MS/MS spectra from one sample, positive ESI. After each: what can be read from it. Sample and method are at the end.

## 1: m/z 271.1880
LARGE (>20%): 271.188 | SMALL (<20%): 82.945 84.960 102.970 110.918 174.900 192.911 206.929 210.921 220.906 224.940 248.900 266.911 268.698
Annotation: Reads as inorganic or metal-containing ion. RT = 285 s

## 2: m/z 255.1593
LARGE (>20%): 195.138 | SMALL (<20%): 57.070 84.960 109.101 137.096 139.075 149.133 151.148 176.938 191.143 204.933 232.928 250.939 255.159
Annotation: Ion C14H23O4+, likely [M+H]+ of C14H22O4; structure open. RT = 289 s.
Annotated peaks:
- m/z 57.070 C4H9+
- m/z 109.101 C8H13+
- m/z 137.096 C9H13O+
- m/z 139.075 C8H11O2+
- m/z 149.133 C11H17+
- m/z 151.148 C11H19+
- m/z 191.143 C13H19O+ loss of CH2O2 + H2O
- m/z 195.138 C12H19O2+ loss of C2H4O2
- m/z 255.159 C14H23O4+ (precursor)

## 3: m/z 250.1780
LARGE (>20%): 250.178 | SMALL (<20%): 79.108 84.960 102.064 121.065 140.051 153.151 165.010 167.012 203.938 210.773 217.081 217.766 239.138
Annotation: Tentative composition C13H25NNaO2+. Another ion of the same compound would help confirm this. RT = 290 s

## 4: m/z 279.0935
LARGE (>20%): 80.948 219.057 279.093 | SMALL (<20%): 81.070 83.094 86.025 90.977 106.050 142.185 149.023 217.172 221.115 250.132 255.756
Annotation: Tentative composition C18H16OP+. This scan alone may not settle the call. RT = 291 s

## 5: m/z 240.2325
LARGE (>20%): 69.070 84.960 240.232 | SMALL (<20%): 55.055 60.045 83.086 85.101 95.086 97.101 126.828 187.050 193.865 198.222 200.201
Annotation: Tentative composition C15H30NO+. RT = 298 s

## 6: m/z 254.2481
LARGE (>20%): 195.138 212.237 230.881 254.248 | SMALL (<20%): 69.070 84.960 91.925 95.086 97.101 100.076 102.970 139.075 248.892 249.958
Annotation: Composition C16H32NO+; not identified further. This scan alone may not settle the call. RT = 310 s

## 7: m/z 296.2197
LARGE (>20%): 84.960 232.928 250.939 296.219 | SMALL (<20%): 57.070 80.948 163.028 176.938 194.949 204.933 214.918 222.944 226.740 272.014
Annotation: Reads as inorganic or metal-containing ion. RT = 320 s

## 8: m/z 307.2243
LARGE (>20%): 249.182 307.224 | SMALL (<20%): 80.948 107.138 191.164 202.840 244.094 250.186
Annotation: Tentative composition C17H32NaO3+. This scan alone may not settle the call. RT = 329 s.
Chance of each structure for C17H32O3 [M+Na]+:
- 2-tetradecyloxirane-2-carboxylic acid, CCCCCCCCCCCCCCC1(C(=O)O)CO1: 21%
- not listed: 79%
Annotated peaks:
- m/z 249.182 C14H26NaO2+ loss of C3H6O
- m/z 307.224 C17H32NaO3+ (precursor)

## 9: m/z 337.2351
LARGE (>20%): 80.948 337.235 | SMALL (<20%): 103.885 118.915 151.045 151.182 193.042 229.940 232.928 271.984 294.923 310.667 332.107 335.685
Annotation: Composition C18H34NaO4+; not identified further. This scan alone may not settle the call. RT = 335 s

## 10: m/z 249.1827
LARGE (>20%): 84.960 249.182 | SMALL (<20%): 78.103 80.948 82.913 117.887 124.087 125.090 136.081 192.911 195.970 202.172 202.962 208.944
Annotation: Composition C14H26NaO2+; not identified further. Another ion of the same compound would help confirm this. RT = 336 s

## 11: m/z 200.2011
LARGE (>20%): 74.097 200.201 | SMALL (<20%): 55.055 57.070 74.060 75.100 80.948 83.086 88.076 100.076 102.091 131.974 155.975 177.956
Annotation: Ion C12H26NO+, likely [M+H]+ of C12H25NO; structure open. RT = 362 s.
Chance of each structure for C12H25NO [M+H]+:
- N,N-diethyloctanamide, CCCCCCCC(=O)N(CC)CC: 23%
- Dodecanamide, CCCCCCCCCCCC(N)=O: 4%
- not listed: 73%
Annotated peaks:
- m/z 55.055 C4H7+
- m/z 57.070 C4H9+
- m/z 74.060 C3H8NO+
- m/z 74.097 C4H12N+
- m/z 83.086 C6H11+
- m/z 88.076 C4H10NO+
- m/z 100.076 C5H10NO+
- m/z 102.091 C5H12NO+ loss of C7H14
- m/z 200.201 C12H26NO+ (precursor)

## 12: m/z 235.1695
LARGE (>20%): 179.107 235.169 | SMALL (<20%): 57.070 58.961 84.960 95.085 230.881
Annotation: Likely 3,5-Ditert-butyl-4-hydroxybenzaldehyde, CC(C)(C)c1cc(C=O)cc(C(C)(C)C)c1O (C15H22O2, [M+H]+). RT = 380 s.
Chance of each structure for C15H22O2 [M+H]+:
- 3,5-Ditert-butyl-4-hydroxybenzaldehyde, CC(C)(C)c1cc(C=O)cc(C(C)(C)C)c1O: 88%
- 3,5-Di-tert-butylsalicylaldehyde, CC(C)(C)c1cc(C=O)c(O)c(C(C)(C)C)c1: 6%
- not listed: 6%
Annotated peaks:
- m/z 57.070 C4H9+ (*C(C)(C)C)
- m/z 179.107 C11H15O2+ (*c1cc(C=O)cc(C(C)(C)C)c1O)
- m/z 235.169 C15H23O2+ (precursor)

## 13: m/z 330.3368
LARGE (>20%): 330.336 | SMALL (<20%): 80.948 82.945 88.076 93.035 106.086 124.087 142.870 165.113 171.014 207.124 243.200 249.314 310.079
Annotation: Composition C20H44NO2+; not identified further. This scan alone may not settle the call. RT = 382 s

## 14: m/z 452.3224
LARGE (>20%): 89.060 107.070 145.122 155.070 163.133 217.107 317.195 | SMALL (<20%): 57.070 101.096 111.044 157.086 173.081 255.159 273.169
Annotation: Likely Bis[2-(2-butoxyethoxy)ethyl] hexandioate, CCCCOCCOCCOC(=O)CCCCC(=O)OCCOCCOCCCC (C22H42O8, [M+NH4]+). RT = 384 s.
Chance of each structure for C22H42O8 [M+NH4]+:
- Bis[2-(2-butoxyethoxy)ethyl] hexandioate, CCCCOCCOCCOC(=O)CCCCC(=O)OCCOCCOCCCC: 71%
- bis[2-(2-butoxyethoxy)ethyl] 2-propylpropanedioate, CCCCOCCOCCOC(=O)C(CCC)C(=O)OCCOCCOCCCC: 3%
- not listed: 26%
Annotated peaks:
- m/z 57.070 C4H9+ (*CCCC)
- m/z 89.060 C4H9O2+
- m/z 101.096 C6H13O+ (*CCOCCCC)
- m/z 107.070 C4H11O3+
- m/z 111.044 C6H7O2+
- m/z 145.122 C8H17O2+ (*CCOCCOCCCC)
- m/z 155.070 C8H11O3+
- m/z 157.086 C8H13O3+
- m/z 163.133 C8H19O3+ (*OCCOCCOCCCC)
- m/z 173.081 C8H13O4+
- m/z 217.107 C10H17O5+

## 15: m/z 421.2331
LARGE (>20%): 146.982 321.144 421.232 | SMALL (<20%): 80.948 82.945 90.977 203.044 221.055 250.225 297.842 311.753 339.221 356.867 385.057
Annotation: [M+Na]+ of C18H39O7P; best candidate, uncertain: Tri(butoxyethyl)phosphate, CCCCOCCOP(=O)(OCCOCCCC)OCCOCCCC. RT = 414 s.
Chance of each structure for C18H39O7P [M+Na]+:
- Tri(butoxyethyl)phosphate, CCCCOCCOP(=O)(OCCOCCCC)OCCOCCCC: 59%
- not listed: 41%
Annotated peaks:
- m/z 146.982 C2H5NaO4P+
- m/z 203.044 C6H13NaO4P+
- m/z 221.055 C6H15NaO5P+
- m/z 321.144 C12H27NaO6P+
- m/z 421.232 C18H39NaO7P+ (precursor)

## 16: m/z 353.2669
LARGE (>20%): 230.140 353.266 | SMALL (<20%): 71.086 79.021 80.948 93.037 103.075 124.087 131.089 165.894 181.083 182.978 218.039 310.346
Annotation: By mass alone: 124.087 C6H10N3+, 103.075 C5H11O2+, 71.086 C5H11+. Formula: undetermined. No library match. RT = 416 s

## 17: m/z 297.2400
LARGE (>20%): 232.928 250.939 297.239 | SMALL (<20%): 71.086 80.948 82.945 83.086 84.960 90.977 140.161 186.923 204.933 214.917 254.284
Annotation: Reads as inorganic or metal-containing ion. This scan alone may not settle the call. RT = 433 s

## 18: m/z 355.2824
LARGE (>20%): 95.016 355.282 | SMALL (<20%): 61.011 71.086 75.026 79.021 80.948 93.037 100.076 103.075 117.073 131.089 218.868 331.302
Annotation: By mass alone: 103.075 C5H11O2+, 100.076 C5H10NO+, 71.086 C5H11+. Formula: undetermined. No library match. RT = 443 s

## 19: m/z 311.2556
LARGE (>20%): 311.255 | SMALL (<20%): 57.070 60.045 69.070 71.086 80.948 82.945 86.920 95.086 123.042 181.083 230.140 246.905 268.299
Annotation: By mass alone: 95.086 C7H11+, 71.086 C5H11+, 69.070 C5H9+, 60.045 C2H6NO+, 57.070 C4H9+. Formula: undetermined. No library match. RT = 445 s

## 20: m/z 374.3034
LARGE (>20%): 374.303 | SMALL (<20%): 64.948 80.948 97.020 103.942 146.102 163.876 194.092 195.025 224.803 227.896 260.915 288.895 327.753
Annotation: Composition C22H41NNaO2+; not identified further. Another ion of the same compound would help confirm this. RT = 457 s

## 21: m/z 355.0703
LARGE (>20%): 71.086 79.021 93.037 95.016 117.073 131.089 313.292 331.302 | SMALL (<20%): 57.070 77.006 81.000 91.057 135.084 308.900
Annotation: Reads as siloxane background ion. This scan alone may not settle the call. RT = 498 s

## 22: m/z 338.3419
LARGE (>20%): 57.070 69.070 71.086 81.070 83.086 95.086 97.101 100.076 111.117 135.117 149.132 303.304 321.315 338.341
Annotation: Ion C22H44NO+, likely [M+H]+ of C22H43NO; structure open. Class: Fatty Acyls. RT = 502 s.
Annotated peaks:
- m/z 57.070 C4H9+
- m/z 69.070 C5H9+
- m/z 71.086 C5H11+
- m/z 81.070 C6H9+
- m/z 83.086 C6H11+
- m/z 95.086 C7H11+
- m/z 97.101 C7H13+
- m/z 100.076 C5H10NO+
- m/z 111.117 C8H15+
- m/z 135.117 C10H15+
- m/z 149.132 C11H17+
- m/z 303.304 C22H39+ loss of H2O + NH3
- m/z 321.315 C22H41O+ loss of NH3
- m/z 338.341 C22H44NO+ (precursor)

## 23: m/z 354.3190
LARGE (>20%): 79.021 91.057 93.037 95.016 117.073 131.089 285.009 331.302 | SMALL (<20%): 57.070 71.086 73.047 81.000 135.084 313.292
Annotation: By mass alone: 71.086 C5H11+, 57.070 C4H9+. Formula: undetermined. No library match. RT = 529 s

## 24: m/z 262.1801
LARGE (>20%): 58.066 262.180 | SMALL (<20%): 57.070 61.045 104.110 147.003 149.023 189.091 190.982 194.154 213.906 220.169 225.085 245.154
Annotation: Tentative composition C16H24NO2+. This scan alone may not settle the call. RT = 530 s.
Annotated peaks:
- m/z 57.070 C4H9+
- m/z 58.066 C3H8N+
- m/z 189.091 C12H13O2+ loss of C4H11N
- m/z 194.154 C12H20NO+ loss of C4H4O
- m/z 220.169 C14H22NO+ loss of C2H2O
- m/z 245.154 C16H21O2+ loss of NH3
- m/z 262.180 C16H24NO2+ (precursor)

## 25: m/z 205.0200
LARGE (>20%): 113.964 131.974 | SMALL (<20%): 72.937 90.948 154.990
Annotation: Reads as inorganic or metal-containing ion. RT = 540 s

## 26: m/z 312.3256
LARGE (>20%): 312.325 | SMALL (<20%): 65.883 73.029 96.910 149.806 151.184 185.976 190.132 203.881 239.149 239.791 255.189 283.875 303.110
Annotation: Tentative composition C20H42NO+. This scan alone may not settle the call. RT = 550 s

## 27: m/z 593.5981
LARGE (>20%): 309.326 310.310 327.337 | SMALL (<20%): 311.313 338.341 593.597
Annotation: Likely CCCCCCCCCCCCCCCCCC(=O)NCCNC(=O)CCCCCCCCCCCCCCCCC or a close isomer (C38H76N2O2, [M+H]+). Class: Fatty Acyls. RT = 556 s.
Chance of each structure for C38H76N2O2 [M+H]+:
- CCCCCCCCCCCCCCCCCC(=O)NCCNC(=O)CCCCCCCCCCCCCCCCC: 73%
- not listed: 27%
Annotated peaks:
- m/z 309.326 C20H41N2+
- m/z 310.310 C20H40NO+
- m/z 327.337 C20H43N2O+
- m/z 593.597 C38H77N2O2+ (precursor)

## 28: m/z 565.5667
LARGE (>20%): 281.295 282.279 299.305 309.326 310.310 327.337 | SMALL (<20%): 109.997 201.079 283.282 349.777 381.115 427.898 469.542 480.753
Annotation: Tentatively N-[2-(hexadecanoylamino)ethyl]octadecanamide, CCCCCCCCCCCCCCCCCC(=O)NCCNC(=O)CCCCCCCCCCCCCCC or a related isomer (C36H72N2O2, [M+H]+). RT = 573 s.
Chance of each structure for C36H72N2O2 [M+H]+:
- N-[2-(hexadecanoylamino)ethyl]octadecanamide, CCCCCCCCCCCCCCCCCC(=O)NCCNC(=O)CCCCCCCCCCCCCCC: 70%
- not listed: 30%
Annotated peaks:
- m/z 281.295 C18H37N2+
- m/z 282.279 C18H36NO+
- m/z 299.305 C18H39N2O+
- m/z 309.326 C20H41N2+
- m/z 310.310 C20H40NO+
- m/z 327.337 C20H43N2O+

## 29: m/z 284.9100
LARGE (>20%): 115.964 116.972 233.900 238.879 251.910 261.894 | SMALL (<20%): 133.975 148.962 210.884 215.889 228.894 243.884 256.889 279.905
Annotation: Reads as inorganic or metal-containing ion. RT = 580 s

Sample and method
Instrument: Q Exactive
Study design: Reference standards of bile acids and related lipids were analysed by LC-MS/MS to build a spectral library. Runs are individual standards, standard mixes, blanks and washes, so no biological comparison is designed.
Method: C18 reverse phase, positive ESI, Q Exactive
Material: cholic acid conjugated with Ser
Run type: standard
Study: ONR Primary Bile acids
Tags: GNPS, Metabolomics, Bile acids
